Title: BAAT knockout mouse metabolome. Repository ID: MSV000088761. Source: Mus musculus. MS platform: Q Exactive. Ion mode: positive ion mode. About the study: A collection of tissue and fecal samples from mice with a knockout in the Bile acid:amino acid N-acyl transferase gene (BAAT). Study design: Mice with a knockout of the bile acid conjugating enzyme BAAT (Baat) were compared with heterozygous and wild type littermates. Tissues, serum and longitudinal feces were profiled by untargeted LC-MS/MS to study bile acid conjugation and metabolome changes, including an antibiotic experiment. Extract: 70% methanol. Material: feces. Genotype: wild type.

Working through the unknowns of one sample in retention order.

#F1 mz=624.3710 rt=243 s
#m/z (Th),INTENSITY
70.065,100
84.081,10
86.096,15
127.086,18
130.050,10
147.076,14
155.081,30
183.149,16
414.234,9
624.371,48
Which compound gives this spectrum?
Ion C29H50N7O8+, likely [M+H]+ of C29H49N7O8; structure open. Class: Polypeptides. Confidence 0.78.

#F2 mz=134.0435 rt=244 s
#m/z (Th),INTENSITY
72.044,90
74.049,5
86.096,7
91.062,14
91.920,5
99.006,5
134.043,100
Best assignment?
Fragments with one fitting formula: 72.044 C3H6NO+. Formula: undetermined. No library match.

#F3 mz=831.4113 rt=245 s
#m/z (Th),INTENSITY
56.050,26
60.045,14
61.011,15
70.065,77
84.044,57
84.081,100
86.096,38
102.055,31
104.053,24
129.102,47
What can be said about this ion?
Ion formula probably C35H59N8O15+. Class: Carboxylic acids and derivatives. This scan alone may not settle the call. Confidence 0.89.

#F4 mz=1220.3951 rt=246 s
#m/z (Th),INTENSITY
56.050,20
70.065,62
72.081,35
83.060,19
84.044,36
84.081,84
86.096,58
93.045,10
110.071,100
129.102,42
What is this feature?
Fragments with one fitting formula: 110.071 C5H8N3+, 86.096 C5H12N+, 84.081 C5H10N+, 84.044 C4H6NO+, 70.065 C4H8N+. Formula: undetermined. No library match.

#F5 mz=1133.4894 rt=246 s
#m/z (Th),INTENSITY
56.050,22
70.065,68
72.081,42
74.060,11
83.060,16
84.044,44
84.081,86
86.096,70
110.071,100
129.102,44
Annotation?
Fragments with one fitting formula: 110.071 C5H8N3+, 86.096 C5H12N+, 84.081 C5H10N+, 84.044 C4H6NO+, 70.065 C4H8N+. Formula: undetermined. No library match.

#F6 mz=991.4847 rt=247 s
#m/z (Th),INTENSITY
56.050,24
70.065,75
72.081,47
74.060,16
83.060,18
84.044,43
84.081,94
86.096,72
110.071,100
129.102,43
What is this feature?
Fragments with one fitting formula: 110.071 C5H8N3+, 86.096 C5H12N+, 84.081 C5H10N+, 72.081 C4H10N+, 70.065 C4H8N+. Formula: undetermined. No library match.

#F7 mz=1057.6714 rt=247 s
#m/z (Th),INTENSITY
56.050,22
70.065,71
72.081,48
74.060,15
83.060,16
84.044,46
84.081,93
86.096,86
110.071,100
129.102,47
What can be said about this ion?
Fragments with one fitting formula: 110.071 C5H8N3+, 86.096 C5H12N+, 84.081 C5H10N+, 72.081 C4H10N+, 70.065 C4H8N+. Formula: undetermined. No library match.

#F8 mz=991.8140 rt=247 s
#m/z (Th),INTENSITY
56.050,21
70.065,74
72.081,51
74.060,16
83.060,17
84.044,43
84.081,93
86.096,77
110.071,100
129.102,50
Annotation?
Fragments with one fitting formula: 110.071 C5H8N3+, 86.096 C5H12N+, 84.081 C5H10N+, 72.081 C4H10N+, 70.065 C4H8N+. Formula: undetermined. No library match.

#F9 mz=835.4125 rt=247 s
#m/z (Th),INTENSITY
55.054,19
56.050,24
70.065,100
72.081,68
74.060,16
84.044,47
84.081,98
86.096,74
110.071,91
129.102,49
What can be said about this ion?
Fragments with one fitting formula: 110.071 C5H8N3+, 86.096 C5H12N+, 84.081 C5H10N+, 72.081 C4H10N+, 70.065 C4H8N+. Formula: undetermined. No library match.

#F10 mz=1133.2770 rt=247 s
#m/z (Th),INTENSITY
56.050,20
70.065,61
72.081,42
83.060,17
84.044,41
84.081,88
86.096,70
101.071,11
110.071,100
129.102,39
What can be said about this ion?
Fragments with one fitting formula: 110.071 C5H8N3+, 86.096 C5H12N+, 84.081 C5H10N+, 72.081 C4H10N+, 70.065 C4H8N+. Formula: undetermined. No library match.

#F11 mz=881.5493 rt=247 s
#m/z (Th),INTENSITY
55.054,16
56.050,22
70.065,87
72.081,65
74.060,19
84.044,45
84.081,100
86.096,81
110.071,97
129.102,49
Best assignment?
Fragments with one fitting formula: 110.071 C5H8N3+, 86.096 C5H12N+, 84.081 C5H10N+, 72.081 C4H10N+, 70.065 C4H8N+. Formula: undetermined. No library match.

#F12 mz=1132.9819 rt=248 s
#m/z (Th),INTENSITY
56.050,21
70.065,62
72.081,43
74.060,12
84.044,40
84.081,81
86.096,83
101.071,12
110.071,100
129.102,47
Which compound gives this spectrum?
Fragments with one fitting formula: 110.071 C5H8N3+, 86.096 C5H12N+, 84.081 C5H10N+, 72.081 C4H10N+, 70.065 C4H8N+. Formula: undetermined. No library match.

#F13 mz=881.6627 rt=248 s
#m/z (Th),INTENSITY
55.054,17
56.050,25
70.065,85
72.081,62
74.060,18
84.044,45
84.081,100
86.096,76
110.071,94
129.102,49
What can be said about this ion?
Fragments with one fitting formula: 110.071 C5H8N3+, 86.096 C5H12N+, 84.081 C5H10N+, 72.081 C4H10N+, 70.065 C4H8N+. Formula: undetermined. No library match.

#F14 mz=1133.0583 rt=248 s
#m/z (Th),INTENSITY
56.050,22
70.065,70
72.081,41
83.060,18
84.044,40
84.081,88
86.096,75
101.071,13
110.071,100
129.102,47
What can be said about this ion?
Fragments with one fitting formula: 110.071 C5H8N3+, 86.096 C5H12N+, 84.081 C5H10N+, 72.081 C4H10N+, 70.065 C4H8N+. Formula: undetermined. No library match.

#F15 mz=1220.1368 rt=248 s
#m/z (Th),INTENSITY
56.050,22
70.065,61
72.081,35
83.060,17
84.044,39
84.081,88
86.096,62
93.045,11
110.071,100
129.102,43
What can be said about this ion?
Fragments with one fitting formula: 110.071 C5H8N3+, 86.096 C5H12N+, 84.081 C5H10N+, 84.044 C4H6NO+, 70.065 C4H8N+. Formula: undetermined. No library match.

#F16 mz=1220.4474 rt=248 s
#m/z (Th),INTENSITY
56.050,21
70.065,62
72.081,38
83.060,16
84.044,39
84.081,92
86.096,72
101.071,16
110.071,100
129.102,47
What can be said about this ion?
Fragments with one fitting formula: 110.071 C5H8N3+, 86.096 C5H12N+, 84.081 C5H10N+, 84.044 C4H6NO+, 70.065 C4H8N+. Formula: undetermined. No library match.

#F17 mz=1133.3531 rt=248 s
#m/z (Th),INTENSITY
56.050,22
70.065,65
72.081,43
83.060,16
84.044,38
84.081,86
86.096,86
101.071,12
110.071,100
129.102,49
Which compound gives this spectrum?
Fragments with one fitting formula: 110.071 C5H8N3+, 86.096 C5H12N+, 84.081 C5H10N+, 72.081 C4H10N+, 70.065 C4H8N+. Formula: undetermined. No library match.

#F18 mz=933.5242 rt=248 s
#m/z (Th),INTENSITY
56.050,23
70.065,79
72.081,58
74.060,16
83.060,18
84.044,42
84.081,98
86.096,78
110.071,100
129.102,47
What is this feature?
Fragments with one fitting formula: 110.071 C5H8N3+, 86.096 C5H12N+, 84.081 C5H10N+, 72.081 C4H10N+, 70.065 C4H8N+. Formula: undetermined. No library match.

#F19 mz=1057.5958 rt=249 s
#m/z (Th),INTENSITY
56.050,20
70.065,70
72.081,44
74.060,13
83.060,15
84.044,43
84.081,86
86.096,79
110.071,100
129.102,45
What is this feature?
Fragments with one fitting formula: 110.071 C5H8N3+, 86.096 C5H12N+, 84.081 C5H10N+, 72.081 C4H10N+, 70.065 C4H8N+. Formula: undetermined. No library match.

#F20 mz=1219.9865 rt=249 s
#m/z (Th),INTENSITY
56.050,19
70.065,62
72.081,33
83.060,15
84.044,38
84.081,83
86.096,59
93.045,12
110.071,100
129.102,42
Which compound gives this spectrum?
Fragments with one fitting formula: 110.071 C5H8N3+, 86.096 C5H12N+, 84.081 C5H10N+, 84.044 C4H6NO+, 70.065 C4H8N+. Formula: undetermined. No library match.

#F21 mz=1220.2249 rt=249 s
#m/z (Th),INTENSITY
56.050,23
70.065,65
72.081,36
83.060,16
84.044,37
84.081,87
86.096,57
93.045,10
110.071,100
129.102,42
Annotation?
Fragments with one fitting formula: 110.071 C5H8N3+, 86.096 C5H12N+, 84.081 C5H10N+, 84.044 C4H6NO+, 70.065 C4H8N+. Formula: undetermined. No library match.

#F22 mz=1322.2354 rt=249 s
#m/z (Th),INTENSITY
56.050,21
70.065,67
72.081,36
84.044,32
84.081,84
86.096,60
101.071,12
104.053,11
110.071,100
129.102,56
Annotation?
Fragments with one fitting formula: 110.071 C5H8N3+, 86.096 C5H12N+, 84.081 C5H10N+, 72.081 C4H10N+, 70.065 C4H8N+. Formula: undetermined. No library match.

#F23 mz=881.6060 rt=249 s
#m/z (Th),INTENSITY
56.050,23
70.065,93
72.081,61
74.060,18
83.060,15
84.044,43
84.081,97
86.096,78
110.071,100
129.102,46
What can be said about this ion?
Ion formula probably C44H81N8O10+. This ion alone may not settle the call. Confidence 0.62.

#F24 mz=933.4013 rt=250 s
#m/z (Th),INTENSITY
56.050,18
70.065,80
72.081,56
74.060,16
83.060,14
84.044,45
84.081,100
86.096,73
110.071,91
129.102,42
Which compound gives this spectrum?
Fragments with one fitting formula: 110.071 C5H8N3+, 86.096 C5H12N+, 84.081 C5H10N+, 72.081 C4H10N+, 70.065 C4H8N+. Formula: undetermined. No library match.

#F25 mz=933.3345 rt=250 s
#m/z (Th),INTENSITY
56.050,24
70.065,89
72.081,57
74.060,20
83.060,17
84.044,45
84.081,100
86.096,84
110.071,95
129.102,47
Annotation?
Fragments with one fitting formula: 110.071 C5H8N3+, 86.096 C5H12N+, 84.081 C5H10N+, 72.081 C4H10N+, 70.065 C4H8N+. Formula: undetermined. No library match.

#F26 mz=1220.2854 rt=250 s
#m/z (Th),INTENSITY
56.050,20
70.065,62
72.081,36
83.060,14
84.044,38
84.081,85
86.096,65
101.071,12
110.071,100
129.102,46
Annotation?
Fragments with one fitting formula: 110.071 C5H8N3+, 86.096 C5H12N+, 84.081 C5H10N+, 84.044 C4H6NO+, 70.065 C4H8N+. Formula: undetermined. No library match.

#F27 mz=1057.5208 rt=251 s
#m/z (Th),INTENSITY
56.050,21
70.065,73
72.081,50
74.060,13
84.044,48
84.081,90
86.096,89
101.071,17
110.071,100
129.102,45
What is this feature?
Fragments with one fitting formula: 110.071 C5H8N3+, 86.096 C5H12N+, 84.081 C5H10N+, 72.081 C4H10N+, 70.065 C4H8N+. Formula: undetermined. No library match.

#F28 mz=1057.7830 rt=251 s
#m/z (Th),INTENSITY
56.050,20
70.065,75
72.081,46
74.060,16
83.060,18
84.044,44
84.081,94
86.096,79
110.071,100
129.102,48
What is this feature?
Fragments with one fitting formula: 110.071 C5H8N3+, 86.096 C5H12N+, 84.081 C5H10N+, 72.081 C4H10N+, 70.065 C4H8N+. Formula: undetermined. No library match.

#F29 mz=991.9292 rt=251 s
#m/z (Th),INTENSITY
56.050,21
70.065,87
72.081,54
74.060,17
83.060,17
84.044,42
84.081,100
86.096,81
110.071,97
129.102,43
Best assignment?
Fragments with one fitting formula: 110.071 C5H8N3+, 86.096 C5H12N+, 84.081 C5H10N+, 72.081 C4H10N+, 70.065 C4H8N+. Formula: undetermined. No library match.

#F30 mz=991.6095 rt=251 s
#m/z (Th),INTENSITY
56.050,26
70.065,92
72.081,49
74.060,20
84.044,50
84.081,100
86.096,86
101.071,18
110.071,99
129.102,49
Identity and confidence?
Fragments with one fitting formula: 110.071 C5H8N3+, 86.096 C5H12N+, 84.081 C5H10N+, 84.044 C4H6NO+, 70.065 C4H8N+. Formula: undetermined. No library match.
